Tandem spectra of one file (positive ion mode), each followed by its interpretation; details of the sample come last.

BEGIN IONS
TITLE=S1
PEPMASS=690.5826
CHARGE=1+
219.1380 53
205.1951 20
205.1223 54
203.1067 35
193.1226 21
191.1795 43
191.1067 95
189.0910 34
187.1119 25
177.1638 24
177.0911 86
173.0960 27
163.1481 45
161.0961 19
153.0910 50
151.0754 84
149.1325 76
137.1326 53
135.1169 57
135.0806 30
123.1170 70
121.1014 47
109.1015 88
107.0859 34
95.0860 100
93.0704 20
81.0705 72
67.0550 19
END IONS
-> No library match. Ranked ion formulas (unconfirmed): C46H76NO3+ (100% of fragment height). The first would be C46H72O3 as [M+NH4]+. Fragments with one fitting formula: 149.1325 C11H17+, 135.1169 C10H15+, 109.1015 C8H13+, 95.0860 C7H11+, 81.0705 C6H9+. tR 9.5 min.

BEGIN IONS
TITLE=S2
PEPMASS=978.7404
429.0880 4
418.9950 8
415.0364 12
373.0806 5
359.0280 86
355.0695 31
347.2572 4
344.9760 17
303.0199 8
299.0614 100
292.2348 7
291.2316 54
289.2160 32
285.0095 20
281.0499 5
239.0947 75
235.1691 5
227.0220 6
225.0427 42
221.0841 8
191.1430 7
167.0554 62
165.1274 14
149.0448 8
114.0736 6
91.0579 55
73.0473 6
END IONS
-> Likely siloxane background ion. (p = 0.95). tR 9.5 min.

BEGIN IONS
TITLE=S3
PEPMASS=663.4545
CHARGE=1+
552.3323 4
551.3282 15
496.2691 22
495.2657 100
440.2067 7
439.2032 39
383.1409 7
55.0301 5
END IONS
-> Peaks explained: 551.3282 C34H48O4P+, 495.2657 C30H40O4P+, 439.2032 C26H32O4P+. [M+H]+ of C42H63O4P, probably Tris(2,4-di-tert-butylphenyl)phosphate, CC(C)(C)c1ccc(OP(=O)(Oc2ccc(C(C)(C)C)cc2C(C)(C)C)Oc2ccc(C(C)(C)C)cc2C(C)(C)C)c(C(C)(C)C)c1. Likely class: Organic phosphoric acids and derivatives. (p = 0.81). tR 9.5 min.
Chance of each structure for C42H63O4P [M+H]+: Tris(2,4-di-tert-butylphenyl)phosphate, CC(C)(C)c1ccc(OP(=O)(Oc2ccc(C(C)(C)C)cc2C(C)(C)C)Oc2ccc(C(C)(C)C)cc2C(C)(C)C)c(C(C)(C)C)c1 (81%); not listed (19%)

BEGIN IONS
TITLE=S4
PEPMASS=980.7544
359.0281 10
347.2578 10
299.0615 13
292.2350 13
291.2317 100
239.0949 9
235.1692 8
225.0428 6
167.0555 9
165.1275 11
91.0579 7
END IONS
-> Likely siloxane background ion. This scan alone may not settle the call. (p = 0.93). tR 9.5 min.

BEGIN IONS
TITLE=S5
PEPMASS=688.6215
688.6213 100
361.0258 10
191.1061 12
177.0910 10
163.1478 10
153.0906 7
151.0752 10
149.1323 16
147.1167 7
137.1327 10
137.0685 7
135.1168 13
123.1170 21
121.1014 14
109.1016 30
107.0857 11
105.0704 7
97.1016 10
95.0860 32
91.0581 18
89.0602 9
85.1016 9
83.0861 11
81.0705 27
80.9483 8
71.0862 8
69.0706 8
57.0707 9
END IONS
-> Probably Cer 42:1;O3, C42H83NO4, as [M+Na]+. Another ion of the same compound would help confirm this. (p = 0.84). tR 9.5 min.

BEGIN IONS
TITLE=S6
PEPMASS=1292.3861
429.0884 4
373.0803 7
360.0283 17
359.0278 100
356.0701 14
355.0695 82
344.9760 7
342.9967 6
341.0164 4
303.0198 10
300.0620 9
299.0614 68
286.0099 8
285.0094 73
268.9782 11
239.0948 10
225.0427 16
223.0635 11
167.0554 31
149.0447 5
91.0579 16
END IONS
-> Likely siloxane background ion. (p = 0.95). tR 9.5 min.

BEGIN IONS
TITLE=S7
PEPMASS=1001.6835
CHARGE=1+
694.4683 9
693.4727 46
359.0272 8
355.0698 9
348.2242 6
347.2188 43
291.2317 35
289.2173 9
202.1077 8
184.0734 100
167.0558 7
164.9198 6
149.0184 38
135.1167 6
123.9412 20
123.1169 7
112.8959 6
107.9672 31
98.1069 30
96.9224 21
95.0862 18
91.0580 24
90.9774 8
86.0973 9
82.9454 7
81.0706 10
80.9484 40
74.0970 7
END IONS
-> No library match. No confident formula. Fragments with one fitting formula: 135.1167 C10H15+, 95.0862 C7H11+, 86.0973 C5H12N+, 81.0706 C6H9+, 74.0970 C4H12N+. tR 9.5 min.

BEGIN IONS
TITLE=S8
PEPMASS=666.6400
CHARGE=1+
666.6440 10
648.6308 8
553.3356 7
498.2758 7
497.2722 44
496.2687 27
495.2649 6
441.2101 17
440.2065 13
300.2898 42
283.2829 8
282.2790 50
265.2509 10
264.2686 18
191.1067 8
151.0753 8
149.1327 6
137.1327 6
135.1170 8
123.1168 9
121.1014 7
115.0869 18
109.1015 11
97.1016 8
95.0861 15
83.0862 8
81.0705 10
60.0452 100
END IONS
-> Probably Cer 42:1;O3, C42H83NO4, as [M+H]+. (p = 0.86). tR 9.5 min.

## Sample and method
Species: Mus musculus
Instrument: Q Exactive Plus
Dose: 0
Material: cells
Treatment: untreated control
Strain: Neuro-2a
Study: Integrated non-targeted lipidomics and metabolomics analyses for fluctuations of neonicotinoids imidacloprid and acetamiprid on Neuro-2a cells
